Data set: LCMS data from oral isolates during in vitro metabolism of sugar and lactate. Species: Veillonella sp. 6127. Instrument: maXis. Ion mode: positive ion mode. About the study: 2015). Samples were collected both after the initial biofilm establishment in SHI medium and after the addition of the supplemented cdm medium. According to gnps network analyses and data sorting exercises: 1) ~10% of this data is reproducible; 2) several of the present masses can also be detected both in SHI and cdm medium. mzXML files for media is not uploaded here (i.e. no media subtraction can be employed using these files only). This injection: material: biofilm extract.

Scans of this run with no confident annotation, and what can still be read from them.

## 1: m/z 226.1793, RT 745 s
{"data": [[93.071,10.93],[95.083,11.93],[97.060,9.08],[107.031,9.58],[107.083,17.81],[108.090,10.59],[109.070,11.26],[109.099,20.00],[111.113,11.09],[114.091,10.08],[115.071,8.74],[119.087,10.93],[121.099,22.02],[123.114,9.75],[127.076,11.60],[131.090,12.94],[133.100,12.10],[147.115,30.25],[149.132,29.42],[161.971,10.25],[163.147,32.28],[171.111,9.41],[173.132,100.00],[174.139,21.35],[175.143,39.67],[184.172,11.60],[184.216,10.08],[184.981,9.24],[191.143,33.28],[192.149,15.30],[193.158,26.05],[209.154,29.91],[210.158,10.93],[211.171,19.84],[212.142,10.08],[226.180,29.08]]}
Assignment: Ion formula probably C13H24NO2+. A better scan would help confirm this. Estimated probability 0.79.
Annotated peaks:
  226.180: C13H24NO2+ (precursor)
  209.154: C13H21O2+ (loss of NH3)
  191.143: C13H19O+ (loss of H2O + NH3)
  173.132: C13H17+ (loss of 2 H2O + NH3)
  163.147: C12H19+ (loss of CH5NO2)
  149.132: C11H17+ (loss of C2H7NO2)
  133.100: C10H13+ (loss of C3H11NO2)
  127.076: C7H11O2+ (loss of C6H13N)
  121.099: C9H13+
  119.087: C9H11+
  114.091: C6H12NO+
  109.099: C8H13+
  107.083: C8H11+
  93.071: C7H9+

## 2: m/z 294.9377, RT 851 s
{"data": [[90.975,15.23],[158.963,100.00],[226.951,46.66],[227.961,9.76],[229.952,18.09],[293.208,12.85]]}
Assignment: Likely inorganic or metal-containing ion. Estimated probability 0.80.

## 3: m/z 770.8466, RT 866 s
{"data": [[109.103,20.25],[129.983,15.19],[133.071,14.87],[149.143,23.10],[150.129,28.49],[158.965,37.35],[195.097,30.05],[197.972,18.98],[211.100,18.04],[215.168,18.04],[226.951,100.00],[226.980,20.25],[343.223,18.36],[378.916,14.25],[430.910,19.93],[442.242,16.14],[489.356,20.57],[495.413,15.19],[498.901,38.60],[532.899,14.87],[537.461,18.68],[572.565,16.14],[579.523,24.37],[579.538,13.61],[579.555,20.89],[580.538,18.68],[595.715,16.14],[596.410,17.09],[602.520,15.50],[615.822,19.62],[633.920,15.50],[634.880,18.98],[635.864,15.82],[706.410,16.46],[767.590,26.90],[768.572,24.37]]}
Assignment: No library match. No formula scored well. Fragments with one fitting formula: 150.129 C10H16N+, 109.103 C8H13+.
